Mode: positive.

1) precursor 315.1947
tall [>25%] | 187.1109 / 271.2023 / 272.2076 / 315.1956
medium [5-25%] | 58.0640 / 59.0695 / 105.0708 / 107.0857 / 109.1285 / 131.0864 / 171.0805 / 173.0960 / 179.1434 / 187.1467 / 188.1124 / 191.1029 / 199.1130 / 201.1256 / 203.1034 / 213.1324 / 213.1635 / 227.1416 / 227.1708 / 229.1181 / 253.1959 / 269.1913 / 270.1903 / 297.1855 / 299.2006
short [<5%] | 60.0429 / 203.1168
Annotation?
[M+H]+ of C20H26O3; a weak lead is CC(C)c1ccc2c(c1)C(=O)CC1C(C)(C(=O)O)CCCC21C or something close to it. (p = 0.57). Eluted at 6.6 min.
Assigned peaks: 107.0857 C8H11+; 171.0805 C12H11O+; 173.0960 C12H13O+; 179.1434 C12H19O+; 187.1109 C13H15O+; 187.1467 C14H19+; 213.1635 C16H21+; 227.1416 C16H19O+ (C4H8O2 lost); 253.1959 C19H25+ (CH2O3 lost); 269.1913 C19H25O+ (CH2O2 lost); 297.1855 C20H25O2+ (H2O lost); 315.1956 C20H27O3+ (precursor)
Candidates for C20H26O3 [M+H]+, with the chance of each: 0.43 CC(C)c1ccc2c(c1)C(=O)CC1C(C)(C(=O)O)CCCC21C; 0.04 12-Oxograndiflorenic acid, C=C1CC23CCC4C(C)(C(=O)O)CCCC4(C)C2=CC(=O)C1C3; 0.53 other

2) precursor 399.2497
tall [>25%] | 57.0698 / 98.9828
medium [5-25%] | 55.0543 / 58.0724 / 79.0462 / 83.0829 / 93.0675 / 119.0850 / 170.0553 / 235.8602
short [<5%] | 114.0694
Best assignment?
[M+H]+ of C18H39O7P; best candidate, uncertain: Tri(butoxyethyl)phosphate, CCCCOCCOP(=O)(OCCOCCCC)OCCOCCCC. Class: Organic phosphoric acids and derivatives. A better scan would help confirm this. (p = 0.51). Eluted at 6.7 min.
Assigned peaks: 55.0543 C4H7+; 57.0698 C4H9+; 119.0850 C9H11+
Candidates for C18H39O7P [M+H]+, with the chance of each: 0.51 Tri(butoxyethyl)phosphate, CCCCOCCOP(=O)(OCCOCCCC)OCCOCCCC; 0.03 tris[2-[(2-methylpropan-2-yl)oxy]ethyl] phosphate, CC(C)(C)OCCOP(=O)(OCCOC(C)(C)C)OCCOC(C)(C)C; 0.46 other

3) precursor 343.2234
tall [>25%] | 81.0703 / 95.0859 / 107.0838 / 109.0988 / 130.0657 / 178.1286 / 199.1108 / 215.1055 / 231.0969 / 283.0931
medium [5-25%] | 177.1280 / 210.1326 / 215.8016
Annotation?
Small ions: 130.0657 C9H8N+, 95.0859 C7H11+, 81.0703 C6H9+. Often a marker: 130.0657 (indole methylene); isomers are possible. Eluted at 6.8 min.

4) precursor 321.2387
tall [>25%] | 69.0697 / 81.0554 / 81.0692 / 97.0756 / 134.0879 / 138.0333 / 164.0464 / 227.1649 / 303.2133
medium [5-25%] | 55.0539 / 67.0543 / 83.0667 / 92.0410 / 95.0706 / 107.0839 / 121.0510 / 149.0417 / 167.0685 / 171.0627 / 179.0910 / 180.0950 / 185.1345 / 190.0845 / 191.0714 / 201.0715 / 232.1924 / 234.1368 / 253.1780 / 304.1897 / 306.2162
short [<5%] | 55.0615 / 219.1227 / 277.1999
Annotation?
Tentative composition C18H34NaO3+. This spectrum alone may not be enough to confirm it. Eluted at 6.8 min.

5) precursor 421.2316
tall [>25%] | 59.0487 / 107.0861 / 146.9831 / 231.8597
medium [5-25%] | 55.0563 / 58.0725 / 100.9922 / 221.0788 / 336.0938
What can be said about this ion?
[M+Na]+ of C18H39O7P; probably Tri(butoxyethyl)phosphate, CCCCOCCOP(=O)(OCCOCCCC)OCCOCCCC or a near isomer. A better scan would help confirm this. (p = 0.76). Eluted at 6.7 min.
Assigned peaks: 59.0487 C3H7O+; 107.0861 C8H11+; 146.9831 C4H4O4P+
Candidates for C18H39O7P [M+Na]+, with the chance of each: 0.49 Tri(butoxyethyl)phosphate, CCCCOCCOP(=O)(OCCOCCCC)OCCOCCCC; 0.51 other

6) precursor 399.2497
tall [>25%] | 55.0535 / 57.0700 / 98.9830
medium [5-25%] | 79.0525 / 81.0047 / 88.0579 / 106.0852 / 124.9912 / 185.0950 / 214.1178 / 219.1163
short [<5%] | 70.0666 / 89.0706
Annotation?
The ion is C18H40O7P+. A better scan would help confirm this. Eluted at 6.6 min.

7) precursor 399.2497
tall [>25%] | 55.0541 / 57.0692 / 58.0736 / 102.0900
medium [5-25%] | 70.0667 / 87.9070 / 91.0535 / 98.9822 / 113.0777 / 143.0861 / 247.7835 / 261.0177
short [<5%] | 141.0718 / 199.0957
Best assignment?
[M+H]+ of C18H39O7P; best candidate, uncertain: Tri(butoxyethyl)phosphate, CCCCOCCOP(=O)(OCCOCCCC)OCCOCCCC. (p = 0.54). Eluted at 6.7 min.
Assigned peaks: 55.0541 C4H7+; 57.0692 C4H9+; 91.0535 C7H7+; 143.0861 C11H11+; 199.0957 C10H15O4+
Candidates for C18H39O7P [M+H]+, with the chance of each: 0.54 Tri(butoxyethyl)phosphate, CCCCOCCOP(=O)(OCCOCCCC)OCCOCCCC; 0.06 tris[2-(2-methylpropoxy)ethyl] phosphate, CC(C)COCCOP(=O)(OCCOCC(C)C)OCCOCC(C)C; 0.40 other

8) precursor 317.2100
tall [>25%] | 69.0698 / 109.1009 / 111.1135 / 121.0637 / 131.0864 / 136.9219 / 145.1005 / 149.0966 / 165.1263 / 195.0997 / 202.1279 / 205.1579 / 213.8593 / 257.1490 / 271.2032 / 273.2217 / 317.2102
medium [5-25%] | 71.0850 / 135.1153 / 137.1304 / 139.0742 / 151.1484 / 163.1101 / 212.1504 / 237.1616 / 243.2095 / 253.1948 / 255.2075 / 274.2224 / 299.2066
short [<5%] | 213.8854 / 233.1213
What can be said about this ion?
Likely formula C20H28O3 ([M+H]+, ion C20H29O3+). Eluted at 6.6 min.

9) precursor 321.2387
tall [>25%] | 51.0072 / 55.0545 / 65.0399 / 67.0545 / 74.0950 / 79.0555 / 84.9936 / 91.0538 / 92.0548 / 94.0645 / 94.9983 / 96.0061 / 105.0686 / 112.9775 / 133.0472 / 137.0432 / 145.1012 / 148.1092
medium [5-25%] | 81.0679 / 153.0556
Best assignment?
Tentative composition C18H34NaO3+. This spectrum alone may not be enough to confirm it. Eluted at 6.8 min.

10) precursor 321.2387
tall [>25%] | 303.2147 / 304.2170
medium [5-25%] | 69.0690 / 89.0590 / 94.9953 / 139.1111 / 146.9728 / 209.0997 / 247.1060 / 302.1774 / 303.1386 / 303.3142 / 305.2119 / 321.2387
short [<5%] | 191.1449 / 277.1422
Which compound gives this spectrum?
Small ions: 89.0590 C4H9O2+, 69.0690 C5H9+. Eluted at 6.8 min.

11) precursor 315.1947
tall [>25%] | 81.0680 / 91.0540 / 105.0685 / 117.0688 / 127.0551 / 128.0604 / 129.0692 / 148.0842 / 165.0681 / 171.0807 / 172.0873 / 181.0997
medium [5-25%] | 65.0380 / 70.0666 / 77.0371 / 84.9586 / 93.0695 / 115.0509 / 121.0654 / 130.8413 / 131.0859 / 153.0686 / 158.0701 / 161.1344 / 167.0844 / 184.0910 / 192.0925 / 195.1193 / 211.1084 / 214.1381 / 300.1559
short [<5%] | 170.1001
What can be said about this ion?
Small ions: 131.0859 C10H11+, 129.0692 C10H9+, 127.0551 C10H7+, 121.0654 C8H9O+, 93.0695 C7H9+, 91.0540 C7H7+, 65.0380 C5H5+. Often a marker: 91.0540 (benzyl or tropylium); isomers are possible. Eluted at 6.6 min.

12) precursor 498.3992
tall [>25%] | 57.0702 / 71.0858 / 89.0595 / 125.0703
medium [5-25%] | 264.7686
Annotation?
[M+NH4]+ of C25H52O8; a weak lead is CCCCCCCCCCCOCCOCCOCCOCCOCCOCCOCCO or something close to it. A better scan would help confirm this. (p = 0.51). Eluted at 6.6 min.
Assigned peaks: 57.0702 C4H9+; 71.0858 C5H11+; 89.0595 C4H9O2+
Candidates for C25H52O8 [M+NH4]+, with the chance of each: 0.51 CCCCCCCCCCCOCCOCCOCCOCCOCCOCCOCCO; 0.49 other

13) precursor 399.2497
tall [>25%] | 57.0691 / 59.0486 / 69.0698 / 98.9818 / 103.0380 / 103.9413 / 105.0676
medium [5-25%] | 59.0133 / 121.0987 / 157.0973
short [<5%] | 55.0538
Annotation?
[M+H]+ of C18H39O7P; best candidate, uncertain: Tri(butoxyethyl)phosphate, CCCCOCCOP(=O)(OCCOCCCC)OCCOCCCC. (p = 0.64). Eluted at 6.6 min.
Assigned peaks: 55.0538 C4H7+; 57.0691 C4H9+; 59.0133 C2H3O2+; 59.0486 C3H7O+; 69.0698 C5H9+; 103.0380 C4H7O3+
Candidates for C18H39O7P [M+H]+, with the chance of each: 0.64 Tri(butoxyethyl)phosphate, CCCCOCCOP(=O)(OCCOCCCC)OCCOCCCC; 0.36 other

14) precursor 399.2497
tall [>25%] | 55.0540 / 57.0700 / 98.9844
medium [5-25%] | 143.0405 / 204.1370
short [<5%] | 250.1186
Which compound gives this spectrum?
[M+H]+ of C18H39O7P; best candidate, uncertain: Tri(butoxyethyl)phosphate, CCCCOCCOP(=O)(OCCOCCCC)OCCOCCCC. (p = 0.53). Eluted at 6.7 min.
Assigned peaks: 55.0540 C4H7+; 57.0700 C4H9+; 98.9844 H4O4P+
Candidates for C18H39O7P [M+H]+, with the chance of each: 0.53 Tri(butoxyethyl)phosphate, CCCCOCCOP(=O)(OCCOCCCC)OCCOCCCC; 0.22 tris[2-(2-methylpropoxy)ethyl] phosphate, CC(C)COCCOP(=O)(OCCOCC(C)C)OCCOCC(C)C; 0.03 tris(2-butan-2-yloxyethyl) phosphate, CCC(C)OCCOP(=O)(OCCOC(C)CC)OCCOC(C)CC; 0.22 other

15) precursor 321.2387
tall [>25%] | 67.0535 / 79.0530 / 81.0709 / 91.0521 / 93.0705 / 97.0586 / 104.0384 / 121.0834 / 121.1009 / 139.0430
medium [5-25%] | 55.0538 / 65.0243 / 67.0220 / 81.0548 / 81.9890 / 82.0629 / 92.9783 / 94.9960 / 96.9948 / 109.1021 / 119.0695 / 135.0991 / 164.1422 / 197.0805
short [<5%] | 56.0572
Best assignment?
Tentative composition C18H34NaO3+. This spectrum alone may not be enough to confirm it. Eluted at 6.8 min.

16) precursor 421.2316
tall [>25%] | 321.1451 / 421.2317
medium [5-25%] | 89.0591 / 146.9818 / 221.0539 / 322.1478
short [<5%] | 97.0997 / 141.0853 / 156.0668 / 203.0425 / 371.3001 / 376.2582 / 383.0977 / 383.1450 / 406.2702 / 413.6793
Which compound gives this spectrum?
[M+Na]+ of C18H39O7P; probably Tri(butoxyethyl)phosphate, CCCCOCCOP(=O)(OCCOCCCC)OCCOCCCC or a near isomer. (p = 0.81). Eluted at 6.7 min.
Assigned peaks: 89.0591 C4H9O2+; 146.9818 C2H5NaO4P+; 221.0539 C6H15NaO5P+; 321.1451 C12H27NaO6P+; 421.2317 C18H39NaO7P+ (precursor)
Candidates for C18H39O7P [M+Na]+, with the chance of each: 0.55 Tri(butoxyethyl)phosphate, CCCCOCCOP(=O)(OCCOCCCC)OCCOCCCC; 0.45 other

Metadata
Species: Tolypocladium inflatum
Instrument: 6545 Q-TOF LC/MS
Preparation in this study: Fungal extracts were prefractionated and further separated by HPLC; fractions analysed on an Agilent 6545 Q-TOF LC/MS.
Study design: Prefractions and HPLC fractions from four Tolypocladium fungal species were analysed by LC-MS and molecular networking to find peptaibols and related peptides such as tolypocladamide. The runs include methanol blanks and successive fractionation steps of T. inflatum.
Study: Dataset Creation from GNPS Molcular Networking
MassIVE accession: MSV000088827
